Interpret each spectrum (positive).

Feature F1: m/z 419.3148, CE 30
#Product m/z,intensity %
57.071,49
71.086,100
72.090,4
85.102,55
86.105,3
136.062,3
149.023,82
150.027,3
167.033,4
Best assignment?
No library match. Formula: undetermined. Small ions: 85.102 C6H13+, 71.086 C5H11+. Elutes at 6.5 min.

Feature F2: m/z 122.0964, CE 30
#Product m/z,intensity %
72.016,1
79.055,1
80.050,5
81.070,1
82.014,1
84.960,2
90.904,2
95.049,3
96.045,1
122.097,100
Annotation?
Ion formula C8H12N+; adduct and structure open. Elutes at 6.6 min.

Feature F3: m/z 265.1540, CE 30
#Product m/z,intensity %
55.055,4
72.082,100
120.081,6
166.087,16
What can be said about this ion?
[M+H]+ of C14H20N2O3; probably Valylphenylalanine, CC(C)C(N)C(=O)NC(Cc1ccccc1)C(=O)O or a near isomer. Likely class: Carboxylic acids and derivatives. Estimated probability 0.77. Elutes at 6.5 min.
Assigned peaks: 55.055 C4H7+ | 72.082 C4H10N+ | 120.081 C8H10N+ | 166.087 C9H12NO2+ (loss of C5H9NO)
Possible structures for C14H20N2O3 [M+H]+ (probability): Valylphenylalanine, CC(C)C(N)C(=O)NC(Cc1ccccc1)C(=O)O: 77% | not listed: 23%

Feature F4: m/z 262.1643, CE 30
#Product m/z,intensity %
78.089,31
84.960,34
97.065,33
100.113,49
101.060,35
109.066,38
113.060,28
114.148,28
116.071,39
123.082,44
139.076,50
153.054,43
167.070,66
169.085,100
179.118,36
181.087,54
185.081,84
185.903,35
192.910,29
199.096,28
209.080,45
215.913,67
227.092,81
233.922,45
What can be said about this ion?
Ion formula C12H24NO5+; adduct and structure open. Elutes at 6.6 min.

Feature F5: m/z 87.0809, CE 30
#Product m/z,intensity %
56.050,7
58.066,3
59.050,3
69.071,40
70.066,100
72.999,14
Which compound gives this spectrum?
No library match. Formula: undetermined. Losses from the precursor: H2O to 69.071. Small ions: 56.050 C3H6N+. Elutes at 6.6 min.

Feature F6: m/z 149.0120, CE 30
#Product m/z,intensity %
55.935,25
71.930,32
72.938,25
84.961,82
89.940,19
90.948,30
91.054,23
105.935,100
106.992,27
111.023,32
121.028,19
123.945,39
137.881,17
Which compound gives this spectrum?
Likely inorganic or metal-containing ion. Estimated probability 0.80. Elutes at 6.6 min.

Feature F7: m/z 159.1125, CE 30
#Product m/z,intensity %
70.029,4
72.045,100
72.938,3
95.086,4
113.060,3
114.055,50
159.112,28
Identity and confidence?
Tentatively N,N-dimethylmorpholine-4-carboxamide, CN(C)C(=O)N1CCOCC1 or a related isomer (C7H14N2O2, [M+H]+). Estimated probability 0.51. Elutes at 6.5 min.
Assigned peaks: 72.045 C3H6NO+ (loss of C4H9NO) | 114.055 C5H8NO2+ (loss of C2H7N) | 159.112 precursor
Possible structures for C7H14N2O2 [M+H]+ (probability): N,N-dimethylmorpholine-4-carboxamide, CN(C)C(=O)N1CCOCC1: 40% | not listed: 60%

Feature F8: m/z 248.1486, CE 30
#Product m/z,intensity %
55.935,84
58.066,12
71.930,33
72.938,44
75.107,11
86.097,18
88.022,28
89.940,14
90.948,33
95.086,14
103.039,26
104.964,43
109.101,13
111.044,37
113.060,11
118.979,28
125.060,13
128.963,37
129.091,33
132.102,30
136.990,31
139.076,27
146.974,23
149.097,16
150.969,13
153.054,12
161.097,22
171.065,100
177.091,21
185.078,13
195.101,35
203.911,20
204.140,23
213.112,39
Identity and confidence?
Ion formula C11H22NO5+; adduct and structure open. Elutes at 6.5 min.

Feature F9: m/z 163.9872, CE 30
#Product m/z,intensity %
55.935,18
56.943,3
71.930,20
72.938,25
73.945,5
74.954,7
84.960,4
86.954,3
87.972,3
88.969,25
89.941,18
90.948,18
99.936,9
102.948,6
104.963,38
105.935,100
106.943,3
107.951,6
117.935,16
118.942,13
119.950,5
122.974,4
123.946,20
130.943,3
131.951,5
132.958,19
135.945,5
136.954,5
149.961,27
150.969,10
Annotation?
Likely inorganic or metal-containing ion. Estimated probability 0.80. Elutes at 6.6 min.

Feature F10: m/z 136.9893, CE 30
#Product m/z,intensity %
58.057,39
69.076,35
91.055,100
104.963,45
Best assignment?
Reads as iron adduct ion (FeC2H9O3+). A better scan would help confirm this. Estimated probability 0.93. Elutes at 6.5 min.

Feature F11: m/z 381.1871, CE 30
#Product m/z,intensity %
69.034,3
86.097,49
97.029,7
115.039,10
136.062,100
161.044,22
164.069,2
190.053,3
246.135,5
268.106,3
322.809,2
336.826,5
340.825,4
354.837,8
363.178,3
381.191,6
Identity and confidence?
Ion C16H25N6O5+, likely [M+H]+ of C16H24N6O5; structure open. Likely class: Purine nucleosides. Estimated probability 0.98. Elutes at 6.5 min.
Assigned peaks: 86.097 C5H12N+ | 97.029 C5H5O2+ | 115.039 C5H7O3+ | 136.062 C5H6N5+ | 161.044 C6H9O5+ | 381.191 precursor
Possible structures for C16H24N6O5 [M+H]+ (probability): CC(C)CC(N)C(=O)OC1C(O)C(CO)OC1n1cnc2c(N)ncnc21: 8% | CC(C)CC(N)C(=O)OC1C(CO)OC(n2cnc3c(N)ncnc32)C1O (in silico): 5% | not listed: 87%

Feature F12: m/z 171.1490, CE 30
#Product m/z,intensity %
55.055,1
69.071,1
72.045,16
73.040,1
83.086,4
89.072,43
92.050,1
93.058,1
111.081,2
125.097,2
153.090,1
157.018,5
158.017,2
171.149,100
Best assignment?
Tentatively 3-Cyclohexyl-1,1-dimethylurea, CN(C)C(=O)NC1CCCCC1 (C9H18N2O, [M+H]+). Estimated probability 0.65. Elutes at 6.6 min.
Assigned peaks: 72.045 C3H6NO+ (loss of C6H13N) | 83.086 C6H11+ (loss of C3H8N2O) | 89.072 C3H9N2O+ (loss of C6H10) | 111.081 C7H11O+ (loss of C2H8N2) | 171.149 precursor
Possible structures for C9H18N2O [M+H]+ (probability): 3-Cyclohexyl-1,1-dimethylurea, CN(C)C(=O)NC1CCCCC1: 65% | not listed: 35%

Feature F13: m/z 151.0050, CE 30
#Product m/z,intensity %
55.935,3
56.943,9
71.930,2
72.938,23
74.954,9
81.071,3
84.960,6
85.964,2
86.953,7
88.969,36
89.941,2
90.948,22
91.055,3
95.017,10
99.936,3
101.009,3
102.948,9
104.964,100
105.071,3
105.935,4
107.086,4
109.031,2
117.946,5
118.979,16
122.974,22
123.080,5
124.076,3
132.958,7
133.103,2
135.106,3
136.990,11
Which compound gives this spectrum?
Likely inorganic or metal-containing ion. Estimated probability 0.80. Elutes at 6.6 min.

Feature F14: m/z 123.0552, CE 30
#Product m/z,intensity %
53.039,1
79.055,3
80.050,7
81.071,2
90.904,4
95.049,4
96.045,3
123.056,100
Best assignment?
[M+H]+ of C6H6N2O; probably Nicotinamide, NC(=O)c1cccnc1 or a near isomer. Elutes at 6.5 min.

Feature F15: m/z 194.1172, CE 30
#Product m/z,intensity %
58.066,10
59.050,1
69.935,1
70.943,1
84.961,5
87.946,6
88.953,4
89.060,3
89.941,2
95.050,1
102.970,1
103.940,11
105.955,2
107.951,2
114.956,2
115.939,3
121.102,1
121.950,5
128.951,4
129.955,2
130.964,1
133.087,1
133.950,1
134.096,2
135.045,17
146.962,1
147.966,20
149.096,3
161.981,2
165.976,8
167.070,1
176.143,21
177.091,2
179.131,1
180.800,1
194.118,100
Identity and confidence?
Ion formula C11H16NO2+; adduct and structure open. A better scan would help confirm this. Elutes at 6.6 min.

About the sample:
Sample origin: Homo sapiens
Instrument: Agilent 6545 QTOF
Genotype: KDM2B knockdown (shKDM2B)
Material: breast cancer cells
Strain: MDA-MB-231
Extract: 80% methanol
Sample: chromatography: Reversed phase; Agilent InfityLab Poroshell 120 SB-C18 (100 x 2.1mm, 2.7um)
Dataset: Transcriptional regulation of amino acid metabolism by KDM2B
